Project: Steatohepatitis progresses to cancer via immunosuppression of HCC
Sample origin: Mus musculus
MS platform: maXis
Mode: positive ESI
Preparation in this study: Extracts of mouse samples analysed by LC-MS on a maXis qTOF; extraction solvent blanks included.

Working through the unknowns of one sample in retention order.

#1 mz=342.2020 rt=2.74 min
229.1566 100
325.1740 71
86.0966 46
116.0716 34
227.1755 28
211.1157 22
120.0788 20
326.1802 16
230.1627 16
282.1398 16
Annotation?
Best ion formula, uncertain: C16H28N3O5+. This ion alone may not settle the call.

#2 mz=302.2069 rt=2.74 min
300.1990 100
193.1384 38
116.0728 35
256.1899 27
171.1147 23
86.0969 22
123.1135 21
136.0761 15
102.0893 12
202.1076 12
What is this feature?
Best ion formula, uncertain: C14H28N3O4+. A better scan would help confirm this. Much of the strong signal is not assigned to this ion.

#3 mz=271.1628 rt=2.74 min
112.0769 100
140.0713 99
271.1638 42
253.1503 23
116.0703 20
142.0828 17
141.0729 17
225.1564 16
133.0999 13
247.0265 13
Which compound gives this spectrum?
Small ions: 116.0703 C5H10NO2+.

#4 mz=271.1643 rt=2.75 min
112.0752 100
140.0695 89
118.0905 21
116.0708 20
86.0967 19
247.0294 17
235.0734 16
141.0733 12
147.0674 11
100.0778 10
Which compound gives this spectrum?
Ion formula C13H23N2O4+; adduct and structure open. A better scan would help confirm this.

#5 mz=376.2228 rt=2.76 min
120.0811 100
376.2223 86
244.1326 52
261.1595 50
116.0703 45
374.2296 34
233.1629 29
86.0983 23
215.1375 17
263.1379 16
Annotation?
Ion C20H30N3O4+, likely [M+H]+ of C20H29N3O4; structure open. Estimated probability 0.82.
Peaks:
- 116.0703 C5H10NO2+
- 120.0811 C8H10N+
- 244.1326 C15H18NO2+ (C5H12N2O2 lost)
- 261.1595 C15H21N2O2+ (C5H9NO2 lost)
- 263.1379 C14H19N2O3+ (C6H11NO lost)
- 376.2223 C20H30N3O4+ (precursor)
Ranked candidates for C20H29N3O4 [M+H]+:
- 0.21 Leu-Phe-Pro, CC(C)CC(N)C(=O)NC(Cc1ccccc1)C(=O)N1CCCC1C(=O)O
- 0.19 Ile-Phe-Pro, CCC(C)C(N)C(=O)NC(Cc1ccccc1)C(=O)N1CCCC1C(=O)O
- 0.09 Phe-Leu-Pro, CC(C)CC(NC(=O)C(N)Cc1ccccc1)C(=O)N1CCCC1C(=O)O
- 0.09 Phe-Ile-Pro, CCC(C)C(NC(=O)C(N)Cc1ccccc1)C(=O)N1CCCC1C(=O)O
- 0.42 something else

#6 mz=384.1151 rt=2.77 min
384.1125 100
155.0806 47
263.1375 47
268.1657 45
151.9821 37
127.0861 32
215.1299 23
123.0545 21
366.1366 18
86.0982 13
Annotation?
Not annotated.

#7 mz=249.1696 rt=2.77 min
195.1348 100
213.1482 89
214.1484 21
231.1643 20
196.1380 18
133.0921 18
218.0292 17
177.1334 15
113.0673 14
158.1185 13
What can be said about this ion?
Best ion formula, uncertain: C12H25O5+.

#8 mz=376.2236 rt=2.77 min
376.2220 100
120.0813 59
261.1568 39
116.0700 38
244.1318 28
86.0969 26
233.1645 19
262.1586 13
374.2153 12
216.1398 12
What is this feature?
Ion C20H30N3O4+, likely [M+H]+ of C20H29N3O4; structure open. Estimated probability 0.80.
Peaks:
- 86.0969 C5H12N+
- 116.0700 C5H10NO2+
- 120.0813 C8H10N+
- 233.1645 C14H21N2O+ (C6H9NO3 lost)
- 376.2220 C20H30N3O4+ (precursor)
Ranked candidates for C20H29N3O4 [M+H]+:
- 0.21 Leu-Phe-Pro, CC(C)CC(N)C(=O)NC(Cc1ccccc1)C(=O)N1CCCC1C(=O)O
- 0.18 Ile-Phe-Pro, CCC(C)C(N)C(=O)NC(Cc1ccccc1)C(=O)N1CCCC1C(=O)O
- 0.06 Phe-Leu-Pro, CC(C)CC(NC(=O)C(N)Cc1ccccc1)C(=O)N1CCCC1C(=O)O
- 0.05 Phe-Ile-Pro, CCC(C)C(NC(=O)C(N)Cc1ccccc1)C(=O)N1CCCC1C(=O)O
- 0.50 something else

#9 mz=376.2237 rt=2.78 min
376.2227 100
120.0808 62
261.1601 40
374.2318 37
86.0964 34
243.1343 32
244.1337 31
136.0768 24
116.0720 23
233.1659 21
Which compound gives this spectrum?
Best ion formula, uncertain: C20H30N3O4+. Estimated probability 0.56.
Peaks:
- 86.0964 C5H12N+
- 120.0808 C8H10N+
- 233.1659 C14H21N2O+ (C6H9NO3 lost)
- 243.1343 C11H19N2O4+ (C9H11N lost)
- 244.1337 C15H18NO2+ (C5H12N2O2 lost)
- 261.1601 C15H21N2O2+ (C5H9NO2 lost)
- 376.2227 C20H30N3O4+ (precursor)
Ranked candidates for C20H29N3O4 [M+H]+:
- 0.21 Leu-Phe-Pro, CC(C)CC(N)C(=O)NC(Cc1ccccc1)C(=O)N1CCCC1C(=O)O
- 0.10 Ile-Phe-Pro, CCC(C)C(N)C(=O)NC(Cc1ccccc1)C(=O)N1CCCC1C(=O)O
- 0.06 Phe-Leu-Pro, CC(C)CC(NC(=O)C(N)Cc1ccccc1)C(=O)N1CCCC1C(=O)O
- 0.06 Phe-Ile-Pro, CCC(C)C(NC(=O)C(N)Cc1ccccc1)C(=O)N1CCCC1C(=O)O
- 0.57 something else

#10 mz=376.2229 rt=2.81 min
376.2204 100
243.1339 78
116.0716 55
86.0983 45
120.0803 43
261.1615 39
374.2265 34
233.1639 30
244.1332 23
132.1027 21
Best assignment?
Small ions: 132.1027 C6H14NO2+, 120.0803 C8H10N+.

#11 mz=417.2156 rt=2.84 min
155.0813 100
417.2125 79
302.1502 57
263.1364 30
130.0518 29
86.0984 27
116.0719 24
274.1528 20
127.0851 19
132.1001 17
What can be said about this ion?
Ion C21H29N4O5+, likely [M+H]+ of C21H28N4O5; structure open. A better scan would help confirm this. Estimated probability 0.72.
Peaks:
- 130.0518 C8H6N2+•
- 155.0813 C7H11N2O2+
- 263.1364 C9H19N4O5+ (C12H10 lost)
- 302.1502 C16H20N3O3+ (C5H9NO2 lost)
- 417.2125 C21H29N4O5+ (precursor)

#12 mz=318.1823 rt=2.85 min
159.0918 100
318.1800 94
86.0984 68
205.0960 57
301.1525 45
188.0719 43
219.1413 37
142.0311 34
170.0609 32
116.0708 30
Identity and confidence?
Tentatively H-ile-trp-oh, CCC(C)C(N)C(=O)NC(Cc1c[nH]c2ccccc12)C(=O)O or a related isomer (C17H23N3O3, [M+H]+).

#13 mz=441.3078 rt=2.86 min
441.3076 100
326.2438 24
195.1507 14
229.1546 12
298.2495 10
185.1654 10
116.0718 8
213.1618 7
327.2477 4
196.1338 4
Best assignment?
Ion C22H41N4O5+, likely [M+H]+ of C22H40N4O5; structure open. Estimated probability 0.72.
Peaks:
- 185.1654 C10H21N2O+
- 196.1338 C11H18NO2+
- 229.1546 C11H21N2O3+
- 298.2495 C16H32N3O2+ (C6H9NO3 lost)
- 326.2438 C17H32N3O3+ (C5H9NO2 lost)
- 441.3076 C22H41N4O5+ (precursor)

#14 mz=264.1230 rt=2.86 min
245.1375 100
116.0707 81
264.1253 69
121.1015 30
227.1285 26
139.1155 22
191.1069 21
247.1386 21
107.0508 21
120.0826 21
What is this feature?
Small ions: 121.1015 C9H13+, 116.0707 C5H10NO2+.

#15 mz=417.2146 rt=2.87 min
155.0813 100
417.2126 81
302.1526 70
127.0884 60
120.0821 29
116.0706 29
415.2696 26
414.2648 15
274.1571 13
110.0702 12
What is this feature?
Best ion formula, uncertain: C21H29N4O5+. Estimated probability 0.58.
Peaks:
- 116.0706 C5H10NO2+
- 155.0813 C7H11N2O2+
- 274.1571 C17H22O3+•
- 417.2126 C21H29N4O5+ (precursor)
Ranked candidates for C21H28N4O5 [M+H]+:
- 0.08 NCC(=O)N1CCCC1C(=O)NC(Cc1ccccc1)C(=O)N1CCCC1C(=O)O (in silico)
- 0.03 CC=C(NC(=O)C(C)N)C(=O)NC(Cc1ccccc1)C(=O)N1CCCC1C(=O)O (in silico)
- 0.89 something else
